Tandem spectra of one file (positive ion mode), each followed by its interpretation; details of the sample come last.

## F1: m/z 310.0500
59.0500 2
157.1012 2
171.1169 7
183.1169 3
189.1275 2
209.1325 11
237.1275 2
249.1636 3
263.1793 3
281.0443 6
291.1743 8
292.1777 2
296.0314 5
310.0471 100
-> Small ions: 59.0500 C3H7O+. Elutes at 43.0 min.

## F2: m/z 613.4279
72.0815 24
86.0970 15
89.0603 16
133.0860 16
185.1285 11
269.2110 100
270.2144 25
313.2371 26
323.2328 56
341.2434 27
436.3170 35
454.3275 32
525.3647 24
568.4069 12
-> Likely formula C30H53N5O7 ([M+NH4]+, ion C30H57N6O7+). Elutes at 43.1 min.
Structure candidates for C30H53N5O7 [M+NH4]+, most likely first: emericellamide D, CCCCCCC(C)C1CC(=O)NCC(=O)NC(C(C)C)C(=O)NC(CC(C)C)C(=O)NC(C)C(=O)NC(C)C(=O)O1 (14%) | CCCCCCCCC1CC(=O)NCC(=O)NC(C(C)C)C(=O)NC(CC(C)C)C(=O)NC(C)C(=O)NC(C)C(=O)O1 (in silico) (10%) | emericellamide C, CCCCCCCC1OC(=O)C(C)NC(=O)C(C)NC(=O)C(CC(C)C)NC(=O)C(C(C)C)NC(=O)CNC(=O)C1C (5%) | not listed (71%)
Fragment ions: 72.0815 = C4H10N+ | 86.0970 = C5H12N+ | 185.1285 = C9H17N2O2+ | 269.2110 = C16H29O3+ | 323.2328 = C18H31N2O3+ | 341.2434 = C18H33N2O4+ | 525.3647 = C27H49N4O6+ (C3H8N2O lost) | 568.4069 = C29H54N5O6+ (CH3NO lost)

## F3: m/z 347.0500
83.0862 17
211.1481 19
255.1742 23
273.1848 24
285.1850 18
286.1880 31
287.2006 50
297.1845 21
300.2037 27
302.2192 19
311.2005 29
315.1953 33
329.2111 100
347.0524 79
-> Small ions: 83.0862 C6H11+. Elutes at 43.1 min.

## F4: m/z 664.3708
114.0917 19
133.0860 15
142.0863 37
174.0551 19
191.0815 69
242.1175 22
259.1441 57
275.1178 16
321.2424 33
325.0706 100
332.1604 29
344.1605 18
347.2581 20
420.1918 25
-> Small ions: 114.0917 C6H12NO+. Elutes at 43.2 min.

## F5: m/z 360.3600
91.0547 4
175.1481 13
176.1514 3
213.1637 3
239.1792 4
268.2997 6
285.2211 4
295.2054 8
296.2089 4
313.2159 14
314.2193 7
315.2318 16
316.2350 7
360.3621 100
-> Small ions: 91.0547 C7H7+. Elutes at 43.2 min.

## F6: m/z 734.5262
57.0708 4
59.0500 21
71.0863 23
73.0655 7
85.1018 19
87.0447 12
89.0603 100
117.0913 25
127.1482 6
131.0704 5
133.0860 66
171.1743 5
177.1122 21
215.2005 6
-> [M+NH4]+ of C35H72O14; a weak lead is CCCCCCCCCOCCOCCOCCOCCOCCOCCOCCOCCOCCOCCOCCOCCOCCO or something close to it. Elutes at 43.2 min.
Structure candidates for C35H72O14 [M+NH4]+, most likely first: CCCCCCCCCOCCOCCOCCOCCOCCOCCOCCOCCOCCOCCOCCOCCOCCO (40%) | not listed (60%)
Fragment ions: 57.0708 = C4H9+ | 59.0500 = C3H7O+ | 71.0863 = C5H11+ | 73.0655 = C4H9O+ | 85.1018 = C6H13+ | 87.0447 = C4H7O2+ | 89.0603 = C4H9O2+ | 117.0913 = C6H13O2+ | 127.1482 = C9H19+ | 131.0704 = C6H11O3+ | 133.0860 = C6H13O3+ | 171.1743 = C11H23O+ | 177.1122 = C8H17O4+ | 215.2005 = C13H27O2+

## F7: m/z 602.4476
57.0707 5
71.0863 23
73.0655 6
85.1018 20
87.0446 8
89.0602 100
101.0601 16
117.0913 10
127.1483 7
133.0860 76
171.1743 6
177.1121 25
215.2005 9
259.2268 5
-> [M+NH4]+ of C29H60O11; best candidate, uncertain: CCCCCCCCCOCCOCCOCCOCCOCCOCCOCCOCCOCCOCCO. Elutes at 43.2 min.
Structure candidates for C29H60O11 [M+NH4]+, most likely first: CCCCCCCCCOCCOCCOCCOCCOCCOCCOCCOCCOCCOCCO (59%) | not listed (41%)
Fragment ions: 57.0707 = C4H9+ | 71.0863 = C5H11+ | 73.0655 = C4H9O+ | 85.1018 = C6H13+ | 87.0446 = C4H7O2+ | 89.0602 = C4H9O2+ | 101.0601 = C5H9O2+ | 117.0913 = C6H13O2+ | 127.1483 = C9H19+ | 133.0860 = C6H13O3+ | 171.1743 = C11H23O+ | 177.1121 = C8H17O4+ | 215.2005 = C13H27O2+ | 259.2268 = C15H31O3+

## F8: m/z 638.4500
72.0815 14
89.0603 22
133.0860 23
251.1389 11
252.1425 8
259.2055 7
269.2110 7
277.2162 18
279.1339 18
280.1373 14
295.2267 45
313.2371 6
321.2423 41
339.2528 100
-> Likely formula C32H60O11 ([M+NH4]+, ion C32H64NO11+). Elutes at 43.2 min.
Fragment ions: 89.0603 = C4H9O2+ | 133.0860 = C6H13O3+ | 259.2055 = C18H27O+ | 269.2110 = C16H29O3+ | 277.2162 = C18H29O2+ | 295.2267 = C18H31O3+ | 313.2371 = C18H33O4+ | 321.2423 = C20H33O3+ | 339.2528 = C20H35O4+

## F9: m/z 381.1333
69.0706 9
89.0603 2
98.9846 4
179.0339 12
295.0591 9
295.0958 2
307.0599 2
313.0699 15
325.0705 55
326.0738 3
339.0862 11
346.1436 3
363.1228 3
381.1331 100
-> Likely formula C22H20O6 ([M+H]+, ion C22H21O6+). Elutes at 43.3 min.
Fragment ions: 69.0706 = C5H9+ | 179.0339 = C9H7O4+ | 295.0958 = C18H15O4+ (C4H6O2 lost) | 307.0599 = C18H11O5+ (C4H10O lost) | 325.0705 = C18H13O6+ (C4H8 lost) | 339.0862 = C19H15O6+ (C3H6 lost) | 363.1228 = C22H19O5+ (H2O lost) | 381.1331 = precursor

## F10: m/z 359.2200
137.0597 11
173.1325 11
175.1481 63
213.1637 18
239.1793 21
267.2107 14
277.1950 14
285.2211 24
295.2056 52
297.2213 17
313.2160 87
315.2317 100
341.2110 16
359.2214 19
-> Likely formula C22H30O4 ([M+H]+, ion C22H31O4+). Elutes at 43.3 min.
Fragment ions: 137.0597 = C8H9O2+ | 173.1325 = C13H17+ (C9H14O4 lost) | 175.1481 = C13H19+ (C9H12O4 lost) | 213.1637 = C16H21+ (C6H10O4 lost) | 239.1793 = C18H23+ (C4H8O4 lost) | 267.2107 = C20H27+ (C2H4O4 lost) | 277.1950 = C21H25+ (CH6O4 lost) | 285.2211 = C20H29O+ (C2H2O3 lost) | 295.2056 = C21H27O+ (CH2O2 + H2O lost) | 297.2213 = C21H29O+ (CH2O3 lost) | 313.2160 = C21H29O2+ (CH2O2 lost) | 315.2317 = C21H31O2+ (CO2 lost) | 341.2110 = C22H29O3+ (H2O lost) | 359.2214 = precursor

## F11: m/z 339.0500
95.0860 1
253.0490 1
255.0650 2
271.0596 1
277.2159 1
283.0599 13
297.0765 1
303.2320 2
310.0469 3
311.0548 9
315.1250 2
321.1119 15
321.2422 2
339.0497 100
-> Best ion formula, uncertain: C18H11O7+. Elutes at 43.4 min.
Fragment ions: 253.0490 = C15H9O4+ (C3H2O3 lost) | 255.0650 = C15H11O4+ (C3O3 lost) | 283.0599 = C16H11O5+ (C2O2 lost) | 310.0469 = C17H10O6+• | 311.0548 = C17H11O6+ (CO lost) | 339.0497 = precursor

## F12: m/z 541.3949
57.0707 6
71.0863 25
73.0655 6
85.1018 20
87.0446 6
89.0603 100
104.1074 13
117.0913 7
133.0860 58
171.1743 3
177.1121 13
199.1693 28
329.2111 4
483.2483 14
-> [M+H]+ of C27H56O10; a weak lead is CCCCCCCCCOCCOCCOCCOCCOCCOCCOCCOCCOCCO or something close to it. Elutes at 43.6 min.
Structure candidates for C27H56O10 [M+H]+, most likely first: CCCCCCCCCOCCOCCOCCOCCOCCOCCOCCOCCOCCO (41%) | not listed (59%)
Fragment ions: 57.0707 = C4H9+ | 71.0863 = C5H11+ | 73.0655 = C4H9O+ | 85.1018 = C6H13+ | 87.0446 = C4H7O2+ | 89.0603 = C4H9O2+ | 117.0913 = C6H13O2+ | 133.0860 = C6H13O3+ | 177.1121 = C8H17O4+ | 199.1693 = C12H23O2+

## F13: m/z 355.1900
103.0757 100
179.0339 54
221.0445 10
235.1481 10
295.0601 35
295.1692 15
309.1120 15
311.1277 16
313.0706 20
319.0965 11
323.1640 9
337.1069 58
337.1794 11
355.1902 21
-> Best ion formula, uncertain: C22H27O4+. Elutes at 43.8 min.
Fragment ions: 103.0757 = C5H11O2+ | 179.0339 = C9H7O4+ (C13H20 lost) | 235.1481 = C18H19+ (C4H8O4 lost) | 295.1692 = C20H23O2+ (C2H4O2 lost) | 311.1277 = C19H19O4+ (C3H8 lost) | 323.1640 = C21H23O3+ (CH4O lost) | 337.1794 = C22H25O3+ (H2O lost) | 355.1902 = precursor

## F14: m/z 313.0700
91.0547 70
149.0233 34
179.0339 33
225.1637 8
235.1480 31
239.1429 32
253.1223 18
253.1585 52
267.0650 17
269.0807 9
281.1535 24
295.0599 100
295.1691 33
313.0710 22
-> Likely formula C17H12O6 ([M+H]+, ion C17H13O6+). Elutes at 43.8 min.
Fragment ions: 91.0547 = C7H7+ | 149.0233 = C8H5O3+ (C9H8O3 lost) | 179.0339 = C9H7O4+ (C8H6O2 lost) | 267.0650 = C16H11O4+ (CH2O2 lost) | 269.0807 = C16H13O4+ (CO2 lost) | 295.0599 = C17H11O5+ (H2O lost) | 313.0710 = precursor

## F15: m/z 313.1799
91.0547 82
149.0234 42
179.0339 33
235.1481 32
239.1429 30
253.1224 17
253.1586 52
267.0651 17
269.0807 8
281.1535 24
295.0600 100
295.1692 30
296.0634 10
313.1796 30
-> The ion is C20H25O3+. Elutes at 43.8 min.
Fragment ions: 91.0547 = C7H7+ | 149.0234 = C8H5O3+ (C12H20 lost) | 235.1481 = C18H19+ (C2H6O3 lost) | 239.1429 = C17H19O+ (C3H6O2 lost) | 253.1224 = C17H17O2+ (C3H8O lost) | 253.1586 = C18H21O+ (C2H4O2 lost) | 281.1535 = C19H21O2+ (CH4O lost) | 295.1692 = C20H23O2+ (H2O lost) | 313.1796 = precursor

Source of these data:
Sample origin: Aspergillus nidulans
MS platform: Q Exactive
Preparation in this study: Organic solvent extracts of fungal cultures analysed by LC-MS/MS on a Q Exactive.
Genotype: wild type
Extract: organic solvent extract
Strain: FGSC A4
Data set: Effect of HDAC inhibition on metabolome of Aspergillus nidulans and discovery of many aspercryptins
